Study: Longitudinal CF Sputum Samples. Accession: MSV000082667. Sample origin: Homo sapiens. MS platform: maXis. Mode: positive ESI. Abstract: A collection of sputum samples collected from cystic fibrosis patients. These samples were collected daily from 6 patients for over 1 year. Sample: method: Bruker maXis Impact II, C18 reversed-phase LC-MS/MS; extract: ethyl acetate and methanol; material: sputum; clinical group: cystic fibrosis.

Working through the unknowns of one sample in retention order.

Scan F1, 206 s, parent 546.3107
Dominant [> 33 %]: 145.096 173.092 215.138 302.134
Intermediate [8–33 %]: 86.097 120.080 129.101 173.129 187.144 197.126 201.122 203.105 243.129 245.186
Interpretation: Ion formula probably C24H44N5O9+. The call may need more than this one scan.
Fragment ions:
86.097: C5H12N+
120.080: C8H10N+
129.101: C6H13N2O+
145.096: C6H13N2O2+
173.092: C7H13N2O3+
187.144: C9H19N2O2+
197.126: C8H15N5O+•
201.122: C9H17N2O3+
203.105: C11H13N3O+•
215.138: C10H19N2O3+
243.129: C6H19N4O6+
245.186: C12H25N2O3+
302.134: C12H20N3O6+

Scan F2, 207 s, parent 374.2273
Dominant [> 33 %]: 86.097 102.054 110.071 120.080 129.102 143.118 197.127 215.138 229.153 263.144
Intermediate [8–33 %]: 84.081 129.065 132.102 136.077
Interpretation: Ion formula probably C17H32N3O6+.
Candidates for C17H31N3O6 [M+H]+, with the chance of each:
Leu-Glu-Leu, CC(C)CC(N)C(=O)NC(CCC(=O)O)C(=O)NC(CC(C)C)C(=O)O, p=0.04
Glu-Ile-Leu, CCC(C)C(NC(=O)C(N)CCC(=O)O)C(=O)NC(CC(C)C)C(=O)O, p=0.04
Ile-Glu-Ile, CCC(C)C(N)C(=O)NC(CCC(=O)O)C(=O)NC(C(=O)O)C(C)CC, p=0.04
Glu-Leu-Ile, CCC(C)C(NC(=O)C(CC(C)C)NC(=O)C(N)CCC(=O)O)C(=O)O, p=0.04
other, p=0.84
Fragment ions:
84.081: C5H10N+
86.097: C5H12N+
102.054: C4H8NO2+
110.071: C5H8N3+
120.080: C8H10N+
129.065: C5H9N2O2+
129.102: C6H13N2O+
132.102: C6H14NO2+
143.118: C7H15N2O+
197.127: C10H17N2O2+
215.138: C10H19N2O3+

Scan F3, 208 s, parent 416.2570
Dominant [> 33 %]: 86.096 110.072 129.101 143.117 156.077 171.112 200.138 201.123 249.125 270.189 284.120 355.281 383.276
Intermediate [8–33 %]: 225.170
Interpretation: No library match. Candidate ion formulas, none certain: C20H38N3O4S+ 0.09. Small ions: 171.112 C8H15N2O2+, 143.117 C7H15N2O+, 86.096 C5H12N+.

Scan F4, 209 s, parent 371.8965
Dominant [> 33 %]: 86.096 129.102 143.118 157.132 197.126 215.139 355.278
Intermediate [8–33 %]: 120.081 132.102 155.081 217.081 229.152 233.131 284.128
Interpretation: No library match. Formula: undetermined. Small ions: 155.081 C7H11N2O2+, 143.118 C7H15N2O+, 86.096 C5H12N+.

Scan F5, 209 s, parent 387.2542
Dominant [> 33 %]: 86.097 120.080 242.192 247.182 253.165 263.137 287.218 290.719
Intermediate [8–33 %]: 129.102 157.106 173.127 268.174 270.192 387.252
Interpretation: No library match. Formula: undetermined. Small ions: 129.102 C6H13N2O+, 86.097 C5H12N+.

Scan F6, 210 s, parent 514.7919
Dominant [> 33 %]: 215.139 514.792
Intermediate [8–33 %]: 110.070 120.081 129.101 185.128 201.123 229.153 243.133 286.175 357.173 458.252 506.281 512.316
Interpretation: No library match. Formula: undetermined. Small ions: 120.081 C8H10N+, 110.070 C5H8N3+.

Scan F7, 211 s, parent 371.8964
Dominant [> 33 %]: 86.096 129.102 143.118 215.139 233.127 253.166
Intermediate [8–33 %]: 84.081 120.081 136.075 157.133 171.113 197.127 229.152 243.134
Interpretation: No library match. Formula: undetermined. Small ions: 171.113 C8H15N2O2+, 157.133 C8H17N2O+, 143.118 C7H15N2O+, 136.075 C8H10NO+, 129.102 C6H13N2O+, 86.096 C5H12N+, 84.081 C5H10N+.

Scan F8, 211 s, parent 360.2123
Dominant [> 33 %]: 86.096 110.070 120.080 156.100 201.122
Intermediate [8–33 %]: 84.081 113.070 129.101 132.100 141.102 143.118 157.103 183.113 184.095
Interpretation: Ion formula probably C16H30N3O6+. A better scan would help confirm this.
Candidates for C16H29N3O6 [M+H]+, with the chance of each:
Asp-Ile-Leu, CCC(C)C(NC(=O)C(N)CC(=O)O)C(=O)NC(CC(C)C)C(=O)O, p=0.10
Asp-Ile-Ile, CCC(C)C(NC(=O)C(NC(=O)C(N)CC(=O)O)C(C)CC)C(=O)O, p=0.08
Asp-Leu-Leu, CC(C)CC(NC(=O)C(CC(C)C)NC(=O)C(N)CC(=O)O)C(=O)O, p=0.07
Leu-Asp-Leu, CC(C)CC(N)C(=O)NC(CC(=O)O)C(=O)NC(CC(C)C)C(=O)O, p=0.06
Leu-Glu-Val, CC(C)CC(N)C(=O)NC(CCC(=O)O)C(=O)NC(C(=O)O)C(C)C, p=0.04
other, p=0.65
Fragment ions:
84.081: C5H10N+
86.096: C5H12N+
113.070: C5H9N2O+
120.080: C8H10N+
129.101: C6H13N2O+
141.102: C7H13N2O+
143.118: C7H15N2O+
183.113: C9H15N2O2+
184.095: C9H14NO3+

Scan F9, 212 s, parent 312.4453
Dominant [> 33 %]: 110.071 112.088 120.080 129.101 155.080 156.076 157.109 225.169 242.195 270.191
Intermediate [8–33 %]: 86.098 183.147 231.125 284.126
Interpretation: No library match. Formula: undetermined. Small ions: 110.071 C5H8N3+.

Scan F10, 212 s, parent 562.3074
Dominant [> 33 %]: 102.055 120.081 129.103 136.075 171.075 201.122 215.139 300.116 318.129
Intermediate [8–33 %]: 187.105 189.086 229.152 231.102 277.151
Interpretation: Ion formula probably C24H44N5O10+.
Fragment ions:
102.055: C4H8NO2+
120.081: C8H10N+
136.075: C8H10NO+
171.075: C7H11N2O3+
189.086: C7H13N2O4+
201.122: C9H17N2O3+
215.139: C10H19N2O3+
318.129: C12H20N3O7+

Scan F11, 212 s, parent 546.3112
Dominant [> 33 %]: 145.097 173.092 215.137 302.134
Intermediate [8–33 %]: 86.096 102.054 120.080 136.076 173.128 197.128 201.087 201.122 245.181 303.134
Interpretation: Ion formula probably C24H44N5O9+.
Fragment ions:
86.096: C5H12N+
120.080: C8H10N+
136.076: C8H10NO+
145.097: C6H13N2O2+
173.092: C7H13N2O3+
173.128: C8H17N2O2+
197.128: C10H17N2O2+
201.087: C8H13N2O4+
201.122: C9H17N2O3+
215.137: C10H19N2O3+
302.134: C12H20N3O6+

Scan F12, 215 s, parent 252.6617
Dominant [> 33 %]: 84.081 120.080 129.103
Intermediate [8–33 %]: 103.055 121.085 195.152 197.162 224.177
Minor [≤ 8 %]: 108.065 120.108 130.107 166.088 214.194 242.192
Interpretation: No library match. Formula: undetermined.

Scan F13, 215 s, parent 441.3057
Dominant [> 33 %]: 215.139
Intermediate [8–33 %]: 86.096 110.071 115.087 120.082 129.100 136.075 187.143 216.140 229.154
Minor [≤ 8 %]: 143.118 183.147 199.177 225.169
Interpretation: C22H41N4O5+; most likely C22H40N4O5 as [M+H]+. No structure assigned. A better scan would help confirm this.
Fragment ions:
86.096: C5H12N+
110.071: C5H8N3+
115.087: C5H11N2O+
136.075: C8H10NO+
143.118: C7H15N2O+
187.143: C9H19N2O2+
215.139: C10H19N2O3+
229.154: C11H21N2O3+

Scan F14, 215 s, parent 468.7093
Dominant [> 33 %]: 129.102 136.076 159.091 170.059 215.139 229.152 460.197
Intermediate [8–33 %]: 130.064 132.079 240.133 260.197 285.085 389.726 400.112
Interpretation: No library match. Formula: undetermined. Small ions: 159.091 C10H11N2+, 136.076 C8H10NO+, 130.064 C9H8N+, 129.102 C6H13N2O+.

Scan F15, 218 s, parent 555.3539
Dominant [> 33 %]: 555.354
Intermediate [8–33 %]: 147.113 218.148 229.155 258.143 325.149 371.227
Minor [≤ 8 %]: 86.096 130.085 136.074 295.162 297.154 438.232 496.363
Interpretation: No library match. Formula: undetermined. Small ions: 147.113 C6H15N2O2+, 86.096 C5H12N+.

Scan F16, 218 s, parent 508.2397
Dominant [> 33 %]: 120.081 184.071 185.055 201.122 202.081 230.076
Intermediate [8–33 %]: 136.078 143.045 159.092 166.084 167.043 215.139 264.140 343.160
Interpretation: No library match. Formula: undetermined. Small ions: 143.045 C5H7N2O3+.

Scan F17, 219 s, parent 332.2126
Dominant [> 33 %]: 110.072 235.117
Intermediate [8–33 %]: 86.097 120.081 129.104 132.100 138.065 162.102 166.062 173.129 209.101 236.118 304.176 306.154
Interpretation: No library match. Formula: undetermined. Small ions: 162.102 C9H12N3+.

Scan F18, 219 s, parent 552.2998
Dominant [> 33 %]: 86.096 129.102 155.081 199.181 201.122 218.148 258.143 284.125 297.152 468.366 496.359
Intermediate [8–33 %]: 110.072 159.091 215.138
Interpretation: Ion formula probably C26H42N5O8+.
Fragment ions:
86.096: C5H12N+
110.072: C5H8N3+
129.102: C6H13N2O+
155.081: C7H11N2O2+
159.091: C10H11N2+
199.181: C11H23N2O+
201.122: C9H17N2O3+
215.138: C10H19N2O3+

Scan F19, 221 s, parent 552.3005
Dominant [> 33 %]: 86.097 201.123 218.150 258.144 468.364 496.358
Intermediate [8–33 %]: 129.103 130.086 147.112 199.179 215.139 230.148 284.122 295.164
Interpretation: Ion formula probably C26H42N5O8+.
Fragment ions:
86.097: C5H12N+
129.103: C6H13N2O+
130.086: C6H12NO2+
147.112: C6H15N2O2+
201.123: C9H17N2O3+
215.139: C10H19N2O3+
258.144: C11H20N3O4+
284.122: C12H18N3O5+
295.164: C15H23N2O4+

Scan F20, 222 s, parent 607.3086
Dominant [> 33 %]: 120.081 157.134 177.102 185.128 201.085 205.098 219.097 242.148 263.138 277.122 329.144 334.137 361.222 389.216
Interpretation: C28H43N6O9+; most likely C28H42N6O9 as [M+H]+. No structure assigned.
Candidates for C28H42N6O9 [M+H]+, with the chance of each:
CC(C)CC(NC(=O)C(C)N)C(=O)NCC(=O)NC(Cc1ccccc1)C(=O)NC(CCC(=O)O)C(=O)NC(C)C(=O)O (in silico), p=0.11
other, p=0.89
Fragment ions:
120.081: C8H10N+
157.134: C8H17N2O+
177.102: C10H13N2O+
185.128: C9H17N2O2+
201.085: C6H11N5O3+•
219.097: C8H15N2O5+
242.148: C9H18N6O2+•
263.138: C14H19N2O3+
277.122: C19H17O2+
329.144: C13H21N4O6+

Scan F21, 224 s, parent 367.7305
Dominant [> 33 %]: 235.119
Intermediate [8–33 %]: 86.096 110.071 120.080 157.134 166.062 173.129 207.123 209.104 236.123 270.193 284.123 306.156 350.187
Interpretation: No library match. Formula: undetermined. Small ions: 120.080 C8H10N+, 110.071 C5H8N3+, 86.096 C5H12N+.

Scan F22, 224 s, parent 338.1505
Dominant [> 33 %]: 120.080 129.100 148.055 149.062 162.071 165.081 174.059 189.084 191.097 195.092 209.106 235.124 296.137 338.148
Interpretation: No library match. Formula: undetermined. Small ions: 120.080 C8H10N+.

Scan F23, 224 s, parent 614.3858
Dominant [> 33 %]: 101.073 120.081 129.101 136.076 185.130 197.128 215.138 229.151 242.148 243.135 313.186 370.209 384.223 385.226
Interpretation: C28H52N7O8+; most likely C28H51N7O8 as [M+H]+. No structure assigned. A better scan would help confirm this.
Fragment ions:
136.076: C8H10NO+
197.128: C10H17N2O2+
215.138: C10H19N2O3+
242.148: C9H18N6O2+•
243.135: C12H15N6+
313.186: C14H25N4O4+
370.209: C18H30N2O6+•
384.223: C17H30N5O5+

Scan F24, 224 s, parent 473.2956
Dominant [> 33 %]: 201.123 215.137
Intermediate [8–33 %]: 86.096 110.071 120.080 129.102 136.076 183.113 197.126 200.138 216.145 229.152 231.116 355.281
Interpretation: C22H41N4O7+; most likely C22H40N4O7 as [M+H]+. No structure assigned. A better scan would help confirm this.
Fragment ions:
86.096: C5H12N+
110.071: C5H8N3+
120.080: C8H10N+
129.102: C6H13N2O+
136.076: C8H10NO+
200.138: C9H18N3O2+
201.123: C9H17N2O3+
215.137: C10H19N2O3+
231.116: C18H15+

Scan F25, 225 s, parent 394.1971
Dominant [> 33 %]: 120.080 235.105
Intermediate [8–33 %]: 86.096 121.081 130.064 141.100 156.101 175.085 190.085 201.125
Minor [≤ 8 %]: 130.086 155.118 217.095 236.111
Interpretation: C19H28N3O6+; most likely C19H27N3O6 as [M+H]+. No structure assigned. Class: Polypeptides.
Candidates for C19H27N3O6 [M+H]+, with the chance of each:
Asp-Phe-Ile, CCC(C)C(NC(=O)C(Cc1ccccc1)NC(=O)C(N)CC(=O)O)C(=O)O, p=0.08
Asp-Phe-Leu, CC(C)CC(NC(=O)C(Cc1ccccc1)NC(=O)C(N)CC(=O)O)C(=O)O, p=0.06
other, p=0.86
Fragment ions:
86.096: C5H12N+
120.080: C8H10N+
130.064: C9H8N+
130.086: C6H12NO2+
155.118: C8H15N2O+
156.101: C8H14NO2+
190.085: C11H12NO2+
201.125: C12H15N3+•

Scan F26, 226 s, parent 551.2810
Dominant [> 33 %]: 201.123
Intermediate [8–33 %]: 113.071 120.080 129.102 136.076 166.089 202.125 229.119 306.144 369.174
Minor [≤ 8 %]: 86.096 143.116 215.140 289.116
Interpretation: C25H39N6O8+; most likely C25H38N6O8 as [M+H]+. No structure assigned.
Fragment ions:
86.096: C5H12N+
113.071: C5H9N2O+
120.080: C8H10N+
129.102: C6H13N2O+
136.076: C8H10NO+
201.123: C9H17N2O3+
229.119: C11H13N6+
306.144: C15H20N3O4+

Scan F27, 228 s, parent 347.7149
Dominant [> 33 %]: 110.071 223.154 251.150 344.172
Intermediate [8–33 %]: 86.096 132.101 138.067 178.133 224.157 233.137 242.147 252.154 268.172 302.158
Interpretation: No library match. Formula: undetermined. Small ions: 132.101 C6H14NO2+, 86.096 C5H12N+.

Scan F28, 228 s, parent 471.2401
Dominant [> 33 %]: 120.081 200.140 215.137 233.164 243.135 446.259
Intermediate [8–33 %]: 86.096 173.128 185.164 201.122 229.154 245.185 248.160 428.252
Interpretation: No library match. Formula: undetermined. Small ions: 173.128 C8H17N2O2+, 120.081 C8H10N+, 86.096 C5H12N+.

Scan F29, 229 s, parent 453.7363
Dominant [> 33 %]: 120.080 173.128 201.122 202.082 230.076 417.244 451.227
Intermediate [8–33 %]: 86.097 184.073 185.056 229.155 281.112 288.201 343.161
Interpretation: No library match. Formula: undetermined. Small ions: 173.128 C8H17N2O2+, 120.080 C8H10N+.
